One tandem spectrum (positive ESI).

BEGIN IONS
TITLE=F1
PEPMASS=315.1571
84.045 213 C4H6NO+
84.081 291 C5H10N+
86.062 148
86.097 999 C5H12N+
97.027 193
108.046 260
110.071 197
112.038 185
113.072 149 C5H9N2O+
129.104 186
141.103 143
143.119 200 C7H15N2O+ (loss of C7H8O5)
156.065 221 C7H10NO3+ (loss of C7H13NO3)
175.111 128 C12H15O+ (loss of C2H8N2O5)
201.124 295 C9H17N2O3+ (loss of C5H6O3)
211.119 128 C8H19O6+ (loss of C6H4N2)
221.128 180 C12H17N2O2+ (loss of C2H6O4)
267.130 150
END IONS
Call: Ion formula probably C14H23N2O6+. A better scan would help confirm this. Retention 81 s.

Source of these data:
Species: Cutibacterium acnes
Mass spectrometer: maXis
Sample: strain: Propionibacterium acnes HL030PA1; time: 72 h anaerobic incubation; extract: methanol; material: bacterial culture; method: polar C18 reverse phase, positive ESI, maXis Q-ToF; medium: reinforced clostridial medium with bile salts
Data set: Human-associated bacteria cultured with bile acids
